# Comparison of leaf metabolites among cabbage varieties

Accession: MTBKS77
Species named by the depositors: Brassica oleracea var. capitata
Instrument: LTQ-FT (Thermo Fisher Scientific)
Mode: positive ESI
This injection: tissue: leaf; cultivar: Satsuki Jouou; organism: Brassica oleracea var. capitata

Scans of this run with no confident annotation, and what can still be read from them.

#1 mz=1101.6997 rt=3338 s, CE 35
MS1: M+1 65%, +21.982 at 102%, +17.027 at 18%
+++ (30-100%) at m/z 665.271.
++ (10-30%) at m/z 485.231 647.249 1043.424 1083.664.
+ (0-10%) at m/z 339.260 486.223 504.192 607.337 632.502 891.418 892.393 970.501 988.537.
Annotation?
Tentatively Aureobasidin A, CCC(C)C1NC(=O)C2CCCN2C(=O)C(Cc2ccccc2)N(C)C(=O)C(Cc2ccccc2)NC(=O)C(C(C)C)N(C)C(=O)C(C(C)CC)OC(=O)C(C(C)(C)O)N(C)C(=O)C(CC(C)C)NC(=O)C(C(C)C)N(C)C1=O or a related isomer (C60H92N8O11, [M+H]+).
Chance of each structure for C60H92N8O11 [M+H]+: Aureobasidin A, CCC(C)C1NC(=O)C2CCCN2C(=O)C(Cc2ccccc2)N(C)C(=O)C(Cc2ccccc2)NC(=O)C(C(C)C)N(C)C(=O)C(C(C)CC)OC(=O)C(C(C)(C)O)N(C)C(=O)C(CC(C)C)NC(=O)C(C(C)C)N(C)C1=O 62% | not listed 38%

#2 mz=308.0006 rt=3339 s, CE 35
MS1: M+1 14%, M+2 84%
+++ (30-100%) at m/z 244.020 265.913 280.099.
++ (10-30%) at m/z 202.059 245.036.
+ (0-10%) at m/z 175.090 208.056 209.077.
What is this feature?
Likely inorganic or metal-containing ion. This scan alone may not settle the call.

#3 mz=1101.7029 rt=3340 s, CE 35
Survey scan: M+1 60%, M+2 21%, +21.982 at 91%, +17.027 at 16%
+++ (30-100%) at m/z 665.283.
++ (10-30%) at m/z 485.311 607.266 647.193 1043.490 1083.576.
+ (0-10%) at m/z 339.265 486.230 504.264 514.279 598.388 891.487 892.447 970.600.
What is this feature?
Tentatively Aureobasidin A, CCC(C)C1NC(=O)C2CCCN2C(=O)C(Cc2ccccc2)N(C)C(=O)C(Cc2ccccc2)NC(=O)C(C(C)C)N(C)C(=O)C(C(C)CC)OC(=O)C(C(C)(C)O)N(C)C(=O)C(CC(C)C)NC(=O)C(C(C)C)N(C)C1=O or a related isomer (C60H92N8O11, [M+H]+). This scan alone may not settle the call.
Peak formulas, by exact mass: 647.193 C32H31N4O11+ | 891.487 C47H67N6O11+
Chance of each structure for C60H92N8O11 [M+H]+: Aureobasidin A, CCC(C)C1NC(=O)C2CCCN2C(=O)C(Cc2ccccc2)N(C)C(=O)C(Cc2ccccc2)NC(=O)C(C(C)C)N(C)C(=O)C(C(C)CC)OC(=O)C(C(C)(C)O)N(C)C(=O)C(CC(C)C)NC(=O)C(C(C)C)N(C)C1=O 52% | CCC(C)C1OC(=O)C(C(C)(C)O)N(C)C(=O)C(CC(C)C)NC(=O)C(C(C)C)N(C)C(=O)C(CC(C)C)NC(=O)C2CCCN2C(=O)C(Cc2ccccc2)N(C)C(=O)C(Cc2ccccc2)NC(=O)C(C(C)C)N(C)C1=O 3% | not listed 45%

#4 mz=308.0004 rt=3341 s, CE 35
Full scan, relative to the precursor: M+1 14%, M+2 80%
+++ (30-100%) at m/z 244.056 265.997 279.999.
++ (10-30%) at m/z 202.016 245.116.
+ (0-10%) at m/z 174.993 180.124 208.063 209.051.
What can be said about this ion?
Likely inorganic or metal-containing ion. This scan alone may not settle the call.

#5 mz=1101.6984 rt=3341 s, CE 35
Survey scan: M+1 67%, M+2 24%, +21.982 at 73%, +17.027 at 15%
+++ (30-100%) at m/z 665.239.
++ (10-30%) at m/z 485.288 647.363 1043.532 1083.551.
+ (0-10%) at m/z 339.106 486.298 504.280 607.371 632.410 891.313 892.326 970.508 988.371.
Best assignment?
Tentatively Aureobasidin A, CCC(C)C1NC(=O)C2CCCN2C(=O)C(Cc2ccccc2)N(C)C(=O)C(Cc2ccccc2)NC(=O)C(C(C)C)N(C)C(=O)C(C(C)CC)OC(=O)C(C(C)(C)O)N(C)C(=O)C(CC(C)C)NC(=O)C(C(C)C)N(C)C1=O or a related isomer (C60H92N8O11, [M+H]+). This scan alone may not settle the call.
Peak formulas, by exact mass: 665.239 C33H37N4O11+
Chance of each structure for C60H92N8O11 [M+H]+: Aureobasidin A, CCC(C)C1NC(=O)C2CCCN2C(=O)C(Cc2ccccc2)N(C)C(=O)C(Cc2ccccc2)NC(=O)C(C(C)C)N(C)C(=O)C(C(C)CC)OC(=O)C(C(C)(C)O)N(C)C(=O)C(CC(C)C)NC(=O)C(C(C)C)N(C)C1=O 52% | CCC(C)C1OC(=O)C(C(C)(C)O)N(C)C(=O)C(CC(C)C)NC(=O)C(C(C)C)N(C)C(=O)C(CC(C)C)NC(=O)C2CCCN2C(=O)C(Cc2ccccc2)N(C)C(=O)C(Cc2ccccc2)NC(=O)C(C(C)C)N(C)C1=O 8% | CCC(C)C1NC(=O)C2CCCN2C(=O)C(Cc2ccccc2)N(C)C(=O)C(Cc2ccccc2)NC(=O)C(C(C)C)N(C)C(=O)C(C(C)CC)OC(=O)C(C(O)CC)N(C)C(=O)C(CC(C)C)NC(=O)C(C(C)C)N(C)C1=O 3% | CCC(C)C1NC(=O)C2CCCN2C(=O)C(Cc2ccccc2)N(C)C(=O)C(Cc2ccccc2)NC(=O)C(C(C)C)N(C)C(=O)C(C(C)CC)OC(=O)C(C(C)CO)N(C)C(=O)C(CC(C)C)NC(=O)C(C(C)C)N(C)C1=O 3% | not listed 34%

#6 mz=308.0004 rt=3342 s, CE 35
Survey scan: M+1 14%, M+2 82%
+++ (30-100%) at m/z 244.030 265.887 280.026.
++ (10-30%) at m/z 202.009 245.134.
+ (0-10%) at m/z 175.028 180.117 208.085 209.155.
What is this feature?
Likely inorganic or metal-containing ion. This scan alone may not settle the call.

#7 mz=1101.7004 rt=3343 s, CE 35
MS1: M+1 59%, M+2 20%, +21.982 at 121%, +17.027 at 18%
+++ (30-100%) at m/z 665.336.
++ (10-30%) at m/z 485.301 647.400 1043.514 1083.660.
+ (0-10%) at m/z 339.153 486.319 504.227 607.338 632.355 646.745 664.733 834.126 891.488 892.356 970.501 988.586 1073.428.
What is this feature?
Tentatively Aureobasidin A, CCC(C)C1NC(=O)C2CCCN2C(=O)C(Cc2ccccc2)N(C)C(=O)C(Cc2ccccc2)NC(=O)C(C(C)C)N(C)C(=O)C(C(C)CC)OC(=O)C(C(C)(C)O)N(C)C(=O)C(CC(C)C)NC(=O)C(C(C)C)N(C)C1=O or a related isomer (C60H92N8O11, [M+H]+).
Peak formulas, by exact mass: 891.488 C47H67N6O11+ | 988.586 C57H78N7O8+
Chance of each structure for C60H92N8O11 [M+H]+: Aureobasidin A, CCC(C)C1NC(=O)C2CCCN2C(=O)C(Cc2ccccc2)N(C)C(=O)C(Cc2ccccc2)NC(=O)C(C(C)C)N(C)C(=O)C(C(C)CC)OC(=O)C(C(C)(C)O)N(C)C(=O)C(CC(C)C)NC(=O)C(C(C)C)N(C)C1=O 56% | not listed 44%

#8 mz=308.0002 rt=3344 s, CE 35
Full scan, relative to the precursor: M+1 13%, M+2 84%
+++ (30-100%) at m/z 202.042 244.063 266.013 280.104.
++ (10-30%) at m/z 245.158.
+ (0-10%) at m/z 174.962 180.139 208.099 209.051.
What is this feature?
Likely inorganic or metal-containing ion. This scan alone may not settle the call.

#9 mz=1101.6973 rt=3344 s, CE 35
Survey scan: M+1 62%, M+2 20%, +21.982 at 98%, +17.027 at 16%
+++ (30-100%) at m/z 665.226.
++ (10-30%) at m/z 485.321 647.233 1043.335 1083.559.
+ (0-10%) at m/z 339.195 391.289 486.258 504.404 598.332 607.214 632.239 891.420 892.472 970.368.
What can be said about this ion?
Tentatively Aureobasidin A, CCC(C)C1NC(=O)C2CCCN2C(=O)C(Cc2ccccc2)N(C)C(=O)C(Cc2ccccc2)NC(=O)C(C(C)C)N(C)C(=O)C(C(C)CC)OC(=O)C(C(C)(C)O)N(C)C(=O)C(CC(C)C)NC(=O)C(C(C)C)N(C)C1=O or a related isomer (C60H92N8O11, [M+H]+). This scan alone may not settle the call.
Peak formulas, by exact mass: 647.233 C33H35N4O10+
Chance of each structure for C60H92N8O11 [M+H]+: Aureobasidin A, CCC(C)C1NC(=O)C2CCCN2C(=O)C(Cc2ccccc2)N(C)C(=O)C(Cc2ccccc2)NC(=O)C(C(C)C)N(C)C(=O)C(C(C)CC)OC(=O)C(C(C)(C)O)N(C)C(=O)C(CC(C)C)NC(=O)C(C(C)C)N(C)C1=O 52% | CCC(C)C1OC(=O)C(C(C)(C)O)N(C)C(=O)C(CC(C)C)NC(=O)C(C(C)C)N(C)C(=O)C(CC(C)C)NC(=O)C2CCCN2C(=O)C(Cc2ccccc2)N(C)C(=O)C(Cc2ccccc2)NC(=O)C(C(C)C)N(C)C1=O 3% | not listed 45%

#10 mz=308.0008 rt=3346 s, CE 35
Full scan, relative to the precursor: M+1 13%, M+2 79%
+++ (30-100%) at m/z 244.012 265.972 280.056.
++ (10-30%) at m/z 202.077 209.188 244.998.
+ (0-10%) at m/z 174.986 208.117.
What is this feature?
Likely inorganic or metal-containing ion. This scan alone may not settle the call.

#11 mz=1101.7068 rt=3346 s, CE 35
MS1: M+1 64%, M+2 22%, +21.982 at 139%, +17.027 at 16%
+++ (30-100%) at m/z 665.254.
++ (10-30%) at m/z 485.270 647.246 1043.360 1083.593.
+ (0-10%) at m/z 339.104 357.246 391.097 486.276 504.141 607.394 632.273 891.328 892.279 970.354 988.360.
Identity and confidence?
Tentatively Aureobasidin A, CCC(C)C1NC(=O)C2CCCN2C(=O)C(Cc2ccccc2)N(C)C(=O)C(Cc2ccccc2)NC(=O)C(C(C)C)N(C)C(=O)C(C(C)CC)OC(=O)C(C(C)(C)O)N(C)C(=O)C(CC(C)C)NC(=O)C(C(C)C)N(C)C1=O or a related isomer (C60H92N8O11, [M+H]+). This scan alone may not settle the call.
Peak formulas, by exact mass: 665.254 C32H37N6O10+
Chance of each structure for C60H92N8O11 [M+H]+: Aureobasidin A, CCC(C)C1NC(=O)C2CCCN2C(=O)C(Cc2ccccc2)N(C)C(=O)C(Cc2ccccc2)NC(=O)C(C(C)C)N(C)C(=O)C(C(C)CC)OC(=O)C(C(C)(C)O)N(C)C(=O)C(CC(C)C)NC(=O)C(C(C)C)N(C)C1=O 53% | not listed 47%

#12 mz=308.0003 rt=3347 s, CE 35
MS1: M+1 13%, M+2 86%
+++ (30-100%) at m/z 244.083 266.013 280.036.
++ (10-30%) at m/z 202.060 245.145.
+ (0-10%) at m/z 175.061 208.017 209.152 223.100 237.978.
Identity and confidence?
Likely inorganic or metal-containing ion. This scan alone may not settle the call.

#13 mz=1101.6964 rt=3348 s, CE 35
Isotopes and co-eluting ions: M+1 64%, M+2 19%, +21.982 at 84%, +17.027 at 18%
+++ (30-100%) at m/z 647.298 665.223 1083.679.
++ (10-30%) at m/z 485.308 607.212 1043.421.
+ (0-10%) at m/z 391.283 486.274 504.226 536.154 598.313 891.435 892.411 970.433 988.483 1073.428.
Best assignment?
Tentatively Aureobasidin A, CCC(C)C1NC(=O)C2CCCN2C(=O)C(Cc2ccccc2)N(C)C(=O)C(Cc2ccccc2)NC(=O)C(C(C)C)N(C)C(=O)C(C(C)CC)OC(=O)C(C(C)(C)O)N(C)C(=O)C(CC(C)C)NC(=O)C(C(C)C)N(C)C1=O or a related isomer (C60H92N8O11, [M+H]+). This scan alone may not settle the call.
Peak formulas, by exact mass: 665.223 C31H33N6O11+ | 1083.679 C60H91N8O10+
Chance of each structure for C60H92N8O11 [M+H]+: Aureobasidin A, CCC(C)C1NC(=O)C2CCCN2C(=O)C(Cc2ccccc2)N(C)C(=O)C(Cc2ccccc2)NC(=O)C(C(C)C)N(C)C(=O)C(C(C)CC)OC(=O)C(C(C)(C)O)N(C)C(=O)C(CC(C)C)NC(=O)C(C(C)C)N(C)C1=O 52% | CCC(C)C1OC(=O)C(C(C)(C)O)N(C)C(=O)C(CC(C)C)NC(=O)C(C(C)C)N(C)C(=O)C(CC(C)C)NC(=O)C2CCCN2C(=O)C(Cc2ccccc2)N(C)C(=O)C(Cc2ccccc2)NC(=O)C(C(C)C)N(C)C1=O 3% | not listed 45%

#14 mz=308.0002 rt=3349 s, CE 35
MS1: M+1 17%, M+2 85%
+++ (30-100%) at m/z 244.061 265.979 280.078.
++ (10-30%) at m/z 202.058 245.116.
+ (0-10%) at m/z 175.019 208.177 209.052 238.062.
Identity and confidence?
Likely inorganic or metal-containing ion. This scan alone may not settle the call.

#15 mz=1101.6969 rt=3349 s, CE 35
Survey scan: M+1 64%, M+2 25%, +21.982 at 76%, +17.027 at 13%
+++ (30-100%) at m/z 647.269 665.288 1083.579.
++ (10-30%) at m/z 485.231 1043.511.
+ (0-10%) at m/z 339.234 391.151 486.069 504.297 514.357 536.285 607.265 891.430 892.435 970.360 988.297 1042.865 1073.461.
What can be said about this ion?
Tentatively Aureobasidin A, CCC(C)C1NC(=O)C2CCCN2C(=O)C(Cc2ccccc2)N(C)C(=O)C(Cc2ccccc2)NC(=O)C(C(C)C)N(C)C(=O)C(C(C)CC)OC(=O)C(C(C)(C)O)N(C)C(=O)C(CC(C)C)NC(=O)C(C(C)C)N(C)C1=O or a related isomer (C60H92N8O11, [M+H]+). This scan alone may not settle the call.
Chance of each structure for C60H92N8O11 [M+H]+: Aureobasidin A, CCC(C)C1NC(=O)C2CCCN2C(=O)C(Cc2ccccc2)N(C)C(=O)C(Cc2ccccc2)NC(=O)C(C(C)C)N(C)C(=O)C(C(C)CC)OC(=O)C(C(C)(C)O)N(C)C(=O)C(CC(C)C)NC(=O)C(C(C)C)N(C)C1=O 52% | CCC(C)C1OC(=O)C(C(C)(C)O)N(C)C(=O)C(CC(C)C)NC(=O)C(C(C)C)N(C)C(=O)C(CC(C)C)NC(=O)C2CCCN2C(=O)C(Cc2ccccc2)N(C)C(=O)C(Cc2ccccc2)NC(=O)C(C(C)C)N(C)C1=O 3% | not listed 45%

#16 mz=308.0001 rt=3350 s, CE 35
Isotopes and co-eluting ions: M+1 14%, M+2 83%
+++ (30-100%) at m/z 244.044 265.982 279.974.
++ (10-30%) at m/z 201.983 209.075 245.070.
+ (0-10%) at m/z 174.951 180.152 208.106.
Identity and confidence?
Likely inorganic or metal-containing ion. This scan alone may not settle the call.

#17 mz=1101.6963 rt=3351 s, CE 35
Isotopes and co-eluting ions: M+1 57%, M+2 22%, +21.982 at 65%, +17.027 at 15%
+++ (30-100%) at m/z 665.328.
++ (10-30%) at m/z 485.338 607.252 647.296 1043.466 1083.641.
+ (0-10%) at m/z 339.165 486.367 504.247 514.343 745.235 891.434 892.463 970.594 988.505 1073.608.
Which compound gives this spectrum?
Tentatively Aureobasidin A, CCC(C)C1NC(=O)C2CCCN2C(=O)C(Cc2ccccc2)N(C)C(=O)C(Cc2ccccc2)NC(=O)C(C(C)C)N(C)C(=O)C(C(C)CC)OC(=O)C(C(C)(C)O)N(C)C(=O)C(CC(C)C)NC(=O)C(C(C)C)N(C)C1=O or a related isomer (C60H92N8O11, [M+H]+). This scan alone may not settle the call.
Chance of each structure for C60H92N8O11 [M+H]+: Aureobasidin A, CCC(C)C1NC(=O)C2CCCN2C(=O)C(Cc2ccccc2)N(C)C(=O)C(Cc2ccccc2)NC(=O)C(C(C)C)N(C)C(=O)C(C(C)CC)OC(=O)C(C(C)(C)O)N(C)C(=O)C(CC(C)C)NC(=O)C(C(C)C)N(C)C1=O 53% | not listed 47%

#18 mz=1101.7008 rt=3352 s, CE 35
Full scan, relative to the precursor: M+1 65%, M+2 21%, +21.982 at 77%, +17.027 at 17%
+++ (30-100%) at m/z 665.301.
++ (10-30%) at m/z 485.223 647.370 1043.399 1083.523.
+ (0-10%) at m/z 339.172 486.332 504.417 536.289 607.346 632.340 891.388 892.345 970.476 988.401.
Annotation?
Tentatively Aureobasidin A, CCC(C)C1NC(=O)C2CCCN2C(=O)C(Cc2ccccc2)N(C)C(=O)C(Cc2ccccc2)NC(=O)C(C(C)C)N(C)C(=O)C(C(C)CC)OC(=O)C(C(C)(C)O)N(C)C(=O)C(CC(C)C)NC(=O)C(C(C)C)N(C)C1=O or a related isomer (C60H92N8O11, [M+H]+). This scan alone may not settle the call.
Chance of each structure for C60H92N8O11 [M+H]+: Aureobasidin A, CCC(C)C1NC(=O)C2CCCN2C(=O)C(Cc2ccccc2)N(C)C(=O)C(Cc2ccccc2)NC(=O)C(C(C)C)N(C)C(=O)C(C(C)CC)OC(=O)C(C(C)(C)O)N(C)C(=O)C(CC(C)C)NC(=O)C(C(C)C)N(C)C1=O 53% | not listed 47%

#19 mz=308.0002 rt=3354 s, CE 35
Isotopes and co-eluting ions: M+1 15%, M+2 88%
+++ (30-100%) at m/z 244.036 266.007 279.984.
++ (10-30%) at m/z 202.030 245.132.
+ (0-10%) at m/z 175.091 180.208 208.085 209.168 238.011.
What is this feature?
Likely inorganic or metal-containing ion. This scan alone may not settle the call.

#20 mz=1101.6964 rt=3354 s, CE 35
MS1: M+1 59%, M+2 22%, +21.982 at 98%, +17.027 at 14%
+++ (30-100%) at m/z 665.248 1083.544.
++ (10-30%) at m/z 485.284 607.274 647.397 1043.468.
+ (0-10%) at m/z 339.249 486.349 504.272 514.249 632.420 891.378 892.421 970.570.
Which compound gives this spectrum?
Tentatively Aureobasidin A, CCC(C)C1NC(=O)C2CCCN2C(=O)C(Cc2ccccc2)N(C)C(=O)C(Cc2ccccc2)NC(=O)C(C(C)C)N(C)C(=O)C(C(C)CC)OC(=O)C(C(C)(C)O)N(C)C(=O)C(CC(C)C)NC(=O)C(C(C)C)N(C)C1=O or a related isomer (C60H92N8O11, [M+H]+). This scan alone may not settle the call.
Peak formulas, by exact mass: 665.248 C33H37N4O11+
Chance of each structure for C60H92N8O11 [M+H]+: Aureobasidin A, CCC(C)C1NC(=O)C2CCCN2C(=O)C(Cc2ccccc2)N(C)C(=O)C(Cc2ccccc2)NC(=O)C(C(C)C)N(C)C(=O)C(C(C)CC)OC(=O)C(C(C)(C)O)N(C)C(=O)C(CC(C)C)NC(=O)C(C(C)C)N(C)C1=O 53% | not listed 47%

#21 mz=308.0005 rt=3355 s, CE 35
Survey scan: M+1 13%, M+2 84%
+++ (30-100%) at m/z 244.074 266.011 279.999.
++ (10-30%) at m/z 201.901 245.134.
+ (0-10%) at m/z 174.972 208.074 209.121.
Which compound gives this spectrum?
Likely inorganic or metal-containing ion. This scan alone may not settle the call.

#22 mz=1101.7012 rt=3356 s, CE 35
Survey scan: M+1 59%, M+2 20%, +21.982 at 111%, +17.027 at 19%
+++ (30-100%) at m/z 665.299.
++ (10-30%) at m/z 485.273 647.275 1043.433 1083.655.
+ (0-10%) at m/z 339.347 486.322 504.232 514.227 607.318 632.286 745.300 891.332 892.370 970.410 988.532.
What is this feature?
Tentatively Aureobasidin A, CCC(C)C1NC(=O)C2CCCN2C(=O)C(Cc2ccccc2)N(C)C(=O)C(Cc2ccccc2)NC(=O)C(C(C)C)N(C)C(=O)C(C(C)CC)OC(=O)C(C(C)(C)O)N(C)C(=O)C(CC(C)C)NC(=O)C(C(C)C)N(C)C1=O or a related isomer (C60H92N8O11, [M+H]+). This scan alone may not settle the call.
Peak formulas, by exact mass: 339.347 C20H43N4+
Chance of each structure for C60H92N8O11 [M+H]+: Aureobasidin A, CCC(C)C1NC(=O)C2CCCN2C(=O)C(Cc2ccccc2)N(C)C(=O)C(Cc2ccccc2)NC(=O)C(C(C)C)N(C)C(=O)C(C(C)CC)OC(=O)C(C(C)(C)O)N(C)C(=O)C(CC(C)C)NC(=O)C(C(C)C)N(C)C1=O 52% | CCC(C)C1OC(=O)C(C(C)(C)O)N(C)C(=O)C(CC(C)C)NC(=O)C(C(C)C)N(C)C(=O)C(CC(C)C)NC(=O)C2CCCN2C(=O)C(Cc2ccccc2)N(C)C(=O)C(Cc2ccccc2)NC(=O)C(C(C)C)N(C)C1=O 3% | not listed 45%

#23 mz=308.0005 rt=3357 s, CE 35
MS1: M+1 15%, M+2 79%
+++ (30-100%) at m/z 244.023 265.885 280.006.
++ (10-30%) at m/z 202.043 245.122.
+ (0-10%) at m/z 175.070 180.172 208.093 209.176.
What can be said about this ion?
Likely inorganic or metal-containing ion. This scan alone may not settle the call.

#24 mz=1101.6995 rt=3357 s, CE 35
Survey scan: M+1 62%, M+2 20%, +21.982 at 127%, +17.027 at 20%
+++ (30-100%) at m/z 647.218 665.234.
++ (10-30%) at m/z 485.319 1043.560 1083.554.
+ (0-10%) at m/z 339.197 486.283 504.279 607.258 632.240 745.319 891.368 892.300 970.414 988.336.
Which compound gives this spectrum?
Tentatively Aureobasidin A, CCC(C)C1NC(=O)C2CCCN2C(=O)C(Cc2ccccc2)N(C)C(=O)C(Cc2ccccc2)NC(=O)C(C(C)C)N(C)C(=O)C(C(C)CC)OC(=O)C(C(C)(C)O)N(C)C(=O)C(CC(C)C)NC(=O)C(C(C)C)N(C)C1=O or a related isomer (C60H92N8O11, [M+H]+).
Peak formulas, by exact mass: 665.234 C30H33N8O10+
Chance of each structure for C60H92N8O11 [M+H]+: Aureobasidin A, CCC(C)C1NC(=O)C2CCCN2C(=O)C(Cc2ccccc2)N(C)C(=O)C(Cc2ccccc2)NC(=O)C(C(C)C)N(C)C(=O)C(C(C)CC)OC(=O)C(C(C)(C)O)N(C)C(=O)C(CC(C)C)NC(=O)C(C(C)C)N(C)C1=O 56% | not listed 44%

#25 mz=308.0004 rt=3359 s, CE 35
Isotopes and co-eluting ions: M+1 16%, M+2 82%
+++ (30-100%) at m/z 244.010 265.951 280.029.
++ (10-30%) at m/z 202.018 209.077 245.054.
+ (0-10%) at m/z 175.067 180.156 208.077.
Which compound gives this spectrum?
Likely inorganic or metal-containing ion. This scan alone may not settle the call.
